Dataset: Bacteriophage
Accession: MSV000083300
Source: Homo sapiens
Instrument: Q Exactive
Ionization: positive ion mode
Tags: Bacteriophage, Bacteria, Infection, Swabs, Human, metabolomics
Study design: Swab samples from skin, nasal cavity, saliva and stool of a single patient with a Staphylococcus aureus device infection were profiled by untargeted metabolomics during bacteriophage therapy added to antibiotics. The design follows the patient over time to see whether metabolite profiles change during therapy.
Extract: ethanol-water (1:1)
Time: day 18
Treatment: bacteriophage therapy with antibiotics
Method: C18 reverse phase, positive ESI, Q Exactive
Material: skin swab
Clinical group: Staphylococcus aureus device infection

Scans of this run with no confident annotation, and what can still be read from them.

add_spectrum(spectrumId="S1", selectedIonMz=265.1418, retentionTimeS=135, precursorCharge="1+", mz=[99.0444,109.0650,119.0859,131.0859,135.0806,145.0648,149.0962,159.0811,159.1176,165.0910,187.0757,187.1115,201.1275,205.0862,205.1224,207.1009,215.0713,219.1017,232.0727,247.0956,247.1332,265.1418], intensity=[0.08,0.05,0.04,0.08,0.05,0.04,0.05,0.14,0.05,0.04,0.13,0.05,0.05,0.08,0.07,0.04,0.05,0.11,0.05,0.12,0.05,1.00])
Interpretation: Best ion formula, uncertain: C13H22NaO4+. A better scan would help confirm this. (p = 0.64).
Peak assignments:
265.1418 precursor
205.1224 C13H17O2+ loss of H5NaO2
187.1115 C13H15O+ loss of H7NaO3
165.0910 C10H13O2+
159.1176 C12H15+
159.0811 C11H11O+
149.0962 C10H13O+
145.0648 C10H9O+
135.0806 C9H11O+
131.0859 C10H11+
119.0859 C9H11+
109.0650 C7H9O+
99.0444 C5H7O2+

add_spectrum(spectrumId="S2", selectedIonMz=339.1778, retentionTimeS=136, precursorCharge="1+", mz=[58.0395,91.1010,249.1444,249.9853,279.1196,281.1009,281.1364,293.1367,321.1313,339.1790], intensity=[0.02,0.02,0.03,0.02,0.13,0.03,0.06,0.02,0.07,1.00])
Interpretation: Best ion formula, uncertain: C16H28NaO6+. (p = 0.65).
Peak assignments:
339.1790 precursor
293.1367 C14H22NaO5+ loss of C2H6O
281.1364 C13H22NaO5+ loss of C3H6O
281.1009 C12H18NaO6+ loss of C4H10
279.1196 C13H20NaO5+ loss of C3H8O

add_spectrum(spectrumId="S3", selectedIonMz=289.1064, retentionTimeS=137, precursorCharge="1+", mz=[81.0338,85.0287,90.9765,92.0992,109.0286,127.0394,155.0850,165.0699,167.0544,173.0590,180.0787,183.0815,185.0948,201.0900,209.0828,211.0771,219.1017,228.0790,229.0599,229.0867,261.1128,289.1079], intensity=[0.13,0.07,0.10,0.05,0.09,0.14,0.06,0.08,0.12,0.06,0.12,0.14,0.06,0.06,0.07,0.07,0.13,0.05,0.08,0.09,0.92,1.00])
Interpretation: Best ion formula, uncertain: C16H17O5+. (p = 0.63).
Peak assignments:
289.1079 precursor
261.1128 C15H17O4+ loss of CO
229.0867 C14H13O3+ loss of C2H4O2
219.1017 C13H15O3+ loss of C3H2O2
183.0815 C13H11O+
180.0787 C10H12O3+•
173.0590 C11H9O2+
165.0699 C13H9+
155.0850 C12H11+
127.0394 C6H7O3+
109.0286 C6H5O2+
85.0287 C4H5O2+
81.0338 C5H5O+

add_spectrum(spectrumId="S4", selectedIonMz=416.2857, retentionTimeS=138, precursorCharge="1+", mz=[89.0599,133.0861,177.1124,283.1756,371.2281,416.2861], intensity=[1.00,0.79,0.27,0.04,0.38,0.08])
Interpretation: Ion C18H42NO9+, likely [M+NH4]+ of C18H38O9; structure open. Class: Organooxygen compounds. (p = 0.84).
Ranked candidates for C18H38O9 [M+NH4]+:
3,6,9,12,15,18,21,24-octaoxahexacosan-1-ol, CCOCCOCCOCCOCCOCCOCCOCCOCCO 41%
none of these 59%
Peak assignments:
416.2861 precursor
371.2281 C16H35O9+ loss of C2H7N
283.1756 C12H27O7+
177.1124 C8H17O4+
133.0861 C6H13O3+
89.0599 C4H9O2+

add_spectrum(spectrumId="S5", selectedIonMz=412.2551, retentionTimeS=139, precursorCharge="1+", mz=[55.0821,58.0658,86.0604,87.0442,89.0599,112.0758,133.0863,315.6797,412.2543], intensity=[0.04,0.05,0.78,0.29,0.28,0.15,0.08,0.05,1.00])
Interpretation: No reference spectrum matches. Ranked ion formulas (unconfirmed): C18H38NO9+ (87% of fragment height). Under C18H38NO9+: assigned ions: 133.0863 C6H13O3+, 89.0599 C4H9O2+, 87.0442 C4H7O2+.

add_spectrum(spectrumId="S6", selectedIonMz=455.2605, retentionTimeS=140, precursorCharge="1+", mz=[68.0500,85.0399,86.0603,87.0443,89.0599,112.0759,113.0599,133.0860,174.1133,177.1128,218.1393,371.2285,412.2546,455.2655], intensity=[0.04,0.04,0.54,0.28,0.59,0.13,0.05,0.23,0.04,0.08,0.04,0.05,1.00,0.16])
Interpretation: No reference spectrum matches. Ranked ion formulas (unconfirmed): C19H39N2O10+ (100% of fragment height). Mass differences fit HNCO to 412.2546. Fragments with one fitting formula: 133.0860 C6H13O3+, 113.0599 C6H9O2+, 112.0759 C6H10NO+, 89.0599 C4H9O2+, 87.0443 C4H7O2+, 86.0603 C4H8NO+. Often a marker: 133.0860 (polyethylene glycol unit), 89.0599 (polyethylene glycol unit); isomers are possible.

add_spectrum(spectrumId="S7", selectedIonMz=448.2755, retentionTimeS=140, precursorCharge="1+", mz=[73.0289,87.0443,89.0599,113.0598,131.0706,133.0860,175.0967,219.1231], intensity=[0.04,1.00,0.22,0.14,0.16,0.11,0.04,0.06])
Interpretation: Best ion formula, uncertain: C18H42NO11+. (p = 0.66).
Peak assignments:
219.1231 C10H19O5+
175.0967 C8H15O4+
133.0860 C6H13O3+
131.0706 C6H11O3+
113.0598 C6H9O2+
89.0599 C4H9O2+
87.0443 C4H7O2+
73.0289 C3H5O2+

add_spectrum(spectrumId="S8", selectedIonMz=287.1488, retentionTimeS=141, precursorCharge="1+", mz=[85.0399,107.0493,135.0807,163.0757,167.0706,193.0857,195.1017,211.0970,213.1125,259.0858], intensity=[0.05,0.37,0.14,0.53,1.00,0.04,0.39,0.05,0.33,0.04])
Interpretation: [M+H]+ of C14H22O6; best candidate, uncertain: COc1cc(CCCO)cc(OC)c1OC(CO)CO. (p = 0.67).
Ranked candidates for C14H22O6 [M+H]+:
COc1cc(CCCO)cc(OC)c1OC(CO)CO 67%
none of these 33%
Peak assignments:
213.1125 C11H17O4+ loss of C3H6O2
211.0970 C11H15O4+ loss of C3H8O2
195.1017 C11H15O3+ loss of C3H8O3
193.0857 C11H13O3+ loss of C3H10O3
167.0706 C9H11O3+
135.0807 C9H11O+
107.0493 C7H7O+
